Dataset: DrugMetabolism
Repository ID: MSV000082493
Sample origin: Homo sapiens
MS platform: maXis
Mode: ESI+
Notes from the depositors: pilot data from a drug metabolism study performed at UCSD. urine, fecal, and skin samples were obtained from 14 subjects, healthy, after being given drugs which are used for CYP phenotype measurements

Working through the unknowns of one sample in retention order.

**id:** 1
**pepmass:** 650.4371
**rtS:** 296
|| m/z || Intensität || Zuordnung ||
|| 184.0729 || 0.96 || C5H15NO4P+ ||
|| 185.0741 || 0.12 ||  ||
|| 193.0299 || 0.07 ||  ||
|| 275.1979 || 0.07 || C18H27O2+ ||
|| 300.8055 || 0.08 ||  ||
|| 316.8345 || 0.08 ||  ||
|| 323.2565 || 0.08 || C20H35O3+ ||
|| 333.2002 || 0.06 ||  ||
|| 333.9349 || 0.07 ||  ||
|| 338.7910 || 0.07 ||  ||
|| 361.9781 || 0.11 ||  ||
|| 371.3938 || 0.08 ||  ||
|| 487.8721 || 0.09 ||  ||
|| 525.4025 || 0.07 ||  ||
|| 573.1959 || 0.10 ||  ||
|| 578.4119 || 0.07 || C30H61NO7P+ (loss of C3H4O2) ||
|| 597.4563 || 0.08 ||  ||
|| 620.7814 || 0.08 ||  ||
|| 624.0691 || 0.07 ||  ||
|| 647.4269 || 0.07 ||  ||
|| 648.4363 || 0.12 ||  ||
|| 650.4420 || 1.00 || C33H65NO9P+ (precursor) ||
Result: Likely the lipid PC 25:1;O (C33H64NO9P, [M+H]+).

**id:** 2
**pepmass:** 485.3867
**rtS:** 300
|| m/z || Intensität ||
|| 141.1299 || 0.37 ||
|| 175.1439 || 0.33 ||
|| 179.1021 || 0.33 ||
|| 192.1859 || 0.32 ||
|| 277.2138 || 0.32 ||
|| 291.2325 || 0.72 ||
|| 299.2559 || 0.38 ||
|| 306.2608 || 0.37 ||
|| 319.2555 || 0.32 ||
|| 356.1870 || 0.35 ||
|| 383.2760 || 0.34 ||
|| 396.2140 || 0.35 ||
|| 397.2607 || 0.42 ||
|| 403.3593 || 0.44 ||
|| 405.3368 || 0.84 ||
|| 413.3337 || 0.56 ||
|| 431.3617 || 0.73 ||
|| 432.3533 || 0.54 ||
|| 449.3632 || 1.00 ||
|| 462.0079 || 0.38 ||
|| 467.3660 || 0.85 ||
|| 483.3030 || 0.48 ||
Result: Neutral losses: 2 H2O to 449.3632.

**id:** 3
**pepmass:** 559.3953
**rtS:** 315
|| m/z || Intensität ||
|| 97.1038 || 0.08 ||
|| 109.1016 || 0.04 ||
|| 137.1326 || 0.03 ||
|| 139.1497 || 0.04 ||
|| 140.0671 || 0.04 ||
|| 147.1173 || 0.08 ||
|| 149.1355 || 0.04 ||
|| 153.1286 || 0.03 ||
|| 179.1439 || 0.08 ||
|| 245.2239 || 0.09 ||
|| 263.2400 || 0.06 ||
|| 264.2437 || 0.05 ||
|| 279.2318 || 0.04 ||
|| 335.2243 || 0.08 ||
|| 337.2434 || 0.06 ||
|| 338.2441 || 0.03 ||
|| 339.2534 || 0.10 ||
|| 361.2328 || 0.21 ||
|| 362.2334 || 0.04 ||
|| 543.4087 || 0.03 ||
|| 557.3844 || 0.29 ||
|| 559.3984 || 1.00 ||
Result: By mass alone: 137.1326 C10H17+, 109.1016 C8H13+.

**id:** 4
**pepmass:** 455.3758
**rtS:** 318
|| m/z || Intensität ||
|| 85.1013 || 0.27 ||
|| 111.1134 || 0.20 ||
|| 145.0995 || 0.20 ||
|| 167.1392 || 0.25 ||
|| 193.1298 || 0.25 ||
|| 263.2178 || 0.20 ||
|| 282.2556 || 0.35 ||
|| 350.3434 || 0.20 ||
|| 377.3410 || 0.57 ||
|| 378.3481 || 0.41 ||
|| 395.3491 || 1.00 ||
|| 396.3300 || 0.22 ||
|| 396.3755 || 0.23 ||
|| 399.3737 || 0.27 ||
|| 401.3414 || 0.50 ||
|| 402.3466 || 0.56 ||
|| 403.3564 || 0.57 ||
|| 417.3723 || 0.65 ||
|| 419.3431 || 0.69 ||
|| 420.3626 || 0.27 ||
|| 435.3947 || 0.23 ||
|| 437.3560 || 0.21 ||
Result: Ion formula probably C27H51O5+. A better scan would help confirm this.

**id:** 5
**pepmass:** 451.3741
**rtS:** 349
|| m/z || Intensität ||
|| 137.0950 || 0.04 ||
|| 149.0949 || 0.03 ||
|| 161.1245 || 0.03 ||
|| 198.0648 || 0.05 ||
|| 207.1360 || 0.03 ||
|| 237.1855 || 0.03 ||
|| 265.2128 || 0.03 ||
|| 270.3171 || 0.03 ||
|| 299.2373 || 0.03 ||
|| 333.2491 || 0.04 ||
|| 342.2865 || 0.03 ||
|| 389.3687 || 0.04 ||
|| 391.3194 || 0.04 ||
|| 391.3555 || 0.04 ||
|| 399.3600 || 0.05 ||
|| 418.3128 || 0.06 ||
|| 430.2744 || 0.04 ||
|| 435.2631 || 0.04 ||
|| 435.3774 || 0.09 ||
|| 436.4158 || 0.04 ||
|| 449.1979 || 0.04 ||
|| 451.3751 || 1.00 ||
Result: Unknown.

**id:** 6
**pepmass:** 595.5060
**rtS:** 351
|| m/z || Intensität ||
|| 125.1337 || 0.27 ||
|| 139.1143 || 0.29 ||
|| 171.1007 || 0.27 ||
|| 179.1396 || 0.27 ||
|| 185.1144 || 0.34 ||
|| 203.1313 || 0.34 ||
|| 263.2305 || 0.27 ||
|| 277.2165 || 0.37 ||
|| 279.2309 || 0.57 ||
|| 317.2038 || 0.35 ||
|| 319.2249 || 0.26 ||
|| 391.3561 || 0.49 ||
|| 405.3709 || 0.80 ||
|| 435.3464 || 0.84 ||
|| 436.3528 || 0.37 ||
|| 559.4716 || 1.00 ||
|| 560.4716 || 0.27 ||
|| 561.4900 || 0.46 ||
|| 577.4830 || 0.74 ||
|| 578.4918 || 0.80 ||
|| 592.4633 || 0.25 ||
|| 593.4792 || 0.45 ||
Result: Unknown.

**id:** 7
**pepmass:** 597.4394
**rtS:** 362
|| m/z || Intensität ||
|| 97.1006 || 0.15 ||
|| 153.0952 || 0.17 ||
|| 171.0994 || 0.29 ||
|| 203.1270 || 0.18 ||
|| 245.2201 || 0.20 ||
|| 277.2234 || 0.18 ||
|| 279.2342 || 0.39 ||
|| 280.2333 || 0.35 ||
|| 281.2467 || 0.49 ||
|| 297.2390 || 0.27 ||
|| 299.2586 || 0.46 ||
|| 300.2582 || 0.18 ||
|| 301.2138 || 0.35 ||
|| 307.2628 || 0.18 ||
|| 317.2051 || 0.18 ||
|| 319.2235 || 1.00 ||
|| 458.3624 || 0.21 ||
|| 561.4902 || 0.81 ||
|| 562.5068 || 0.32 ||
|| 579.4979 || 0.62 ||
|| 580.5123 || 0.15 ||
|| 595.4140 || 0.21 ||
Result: By mass alone: 97.1006 C7H13+.

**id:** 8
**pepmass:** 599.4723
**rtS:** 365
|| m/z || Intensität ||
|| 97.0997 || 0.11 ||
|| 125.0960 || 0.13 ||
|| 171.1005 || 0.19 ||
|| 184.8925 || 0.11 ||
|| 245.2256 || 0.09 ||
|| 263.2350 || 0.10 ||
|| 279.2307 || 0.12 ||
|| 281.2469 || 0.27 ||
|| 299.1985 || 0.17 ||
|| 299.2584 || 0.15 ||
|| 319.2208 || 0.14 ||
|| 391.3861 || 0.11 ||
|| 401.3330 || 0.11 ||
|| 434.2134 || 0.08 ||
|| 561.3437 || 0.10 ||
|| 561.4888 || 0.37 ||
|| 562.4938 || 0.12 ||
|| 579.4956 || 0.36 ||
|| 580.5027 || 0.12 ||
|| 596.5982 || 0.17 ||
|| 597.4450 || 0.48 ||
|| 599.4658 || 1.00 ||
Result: By mass alone: 97.0997 C7H13+.

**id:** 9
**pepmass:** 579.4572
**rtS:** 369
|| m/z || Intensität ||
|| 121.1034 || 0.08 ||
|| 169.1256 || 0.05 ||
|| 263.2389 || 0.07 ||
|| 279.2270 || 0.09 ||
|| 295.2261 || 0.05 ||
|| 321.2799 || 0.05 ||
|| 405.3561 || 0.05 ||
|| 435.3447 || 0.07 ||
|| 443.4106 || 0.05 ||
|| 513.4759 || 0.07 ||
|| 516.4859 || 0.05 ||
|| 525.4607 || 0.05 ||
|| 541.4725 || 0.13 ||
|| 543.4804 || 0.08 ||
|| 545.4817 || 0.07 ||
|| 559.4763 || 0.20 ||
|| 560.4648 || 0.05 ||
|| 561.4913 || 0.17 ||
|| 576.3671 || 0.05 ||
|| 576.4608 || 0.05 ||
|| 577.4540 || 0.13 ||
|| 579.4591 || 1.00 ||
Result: Neutral losses: HCl to 543.4804.

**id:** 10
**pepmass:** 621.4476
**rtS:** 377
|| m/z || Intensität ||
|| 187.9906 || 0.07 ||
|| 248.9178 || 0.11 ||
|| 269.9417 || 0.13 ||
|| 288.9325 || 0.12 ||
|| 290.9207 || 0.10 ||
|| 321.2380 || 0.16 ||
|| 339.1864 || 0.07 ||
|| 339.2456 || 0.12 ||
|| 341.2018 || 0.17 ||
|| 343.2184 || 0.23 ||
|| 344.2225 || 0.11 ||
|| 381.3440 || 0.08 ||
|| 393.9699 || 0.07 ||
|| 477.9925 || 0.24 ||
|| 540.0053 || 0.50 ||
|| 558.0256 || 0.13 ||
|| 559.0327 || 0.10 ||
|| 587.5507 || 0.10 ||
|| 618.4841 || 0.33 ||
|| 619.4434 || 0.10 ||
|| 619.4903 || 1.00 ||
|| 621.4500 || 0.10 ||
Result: Ion formula probably C38H62NaO5+. Another ion of the same compound would help confirm this. Much of the strong signal is not assigned to this ion.

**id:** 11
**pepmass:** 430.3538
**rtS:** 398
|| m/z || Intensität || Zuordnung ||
|| 83.0835 || 0.05 || C6H11+ ||
|| 90.9793 || 0.04 ||  ||
|| 109.1047 || 0.05 ||  ||
|| 163.1125 || 0.13 || C11H15O+ ||
|| 165.0897 || 1.00 || C10H13O2+ ||
|| 167.0670 || 0.06 ||  ||
|| 175.1125 || 0.08 || C12H15O+ ||
|| 177.0900 || 0.21 || C11H13O2+ ||
|| 191.1063 || 0.15 || C12H15O2+ ||
|| 205.1273 || 0.14 ||  ||
|| 219.1368 || 0.05 || C14H19O2+ ||
|| 275.1907 || 0.04 ||  ||
|| 279.2710 || 0.05 ||  ||
|| 317.2383 || 0.05 ||  ||
|| 384.3733 || 0.05 ||  ||
|| 401.3475 || 0.07 ||  ||
|| 411.3657 || 0.06 ||  ||
|| 428.3846 || 0.06 ||  ||
Result: Ion formula probably C24H48NO5+. The call may need more than this one scan.

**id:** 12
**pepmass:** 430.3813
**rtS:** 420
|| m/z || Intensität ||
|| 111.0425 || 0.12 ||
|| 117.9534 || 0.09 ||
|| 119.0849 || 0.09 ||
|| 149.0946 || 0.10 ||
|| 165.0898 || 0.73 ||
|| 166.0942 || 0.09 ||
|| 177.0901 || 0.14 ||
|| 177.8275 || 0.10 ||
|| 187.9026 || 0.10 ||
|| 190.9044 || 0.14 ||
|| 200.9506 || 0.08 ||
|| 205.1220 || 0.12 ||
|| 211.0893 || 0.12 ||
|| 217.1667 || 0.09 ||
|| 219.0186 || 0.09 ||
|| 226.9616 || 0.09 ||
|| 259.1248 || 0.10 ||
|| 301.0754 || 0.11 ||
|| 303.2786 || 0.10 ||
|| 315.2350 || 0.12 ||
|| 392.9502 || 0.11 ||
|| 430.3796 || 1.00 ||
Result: Tentative formulas, best first: C25H53NO2P+ (46% of fragment height).
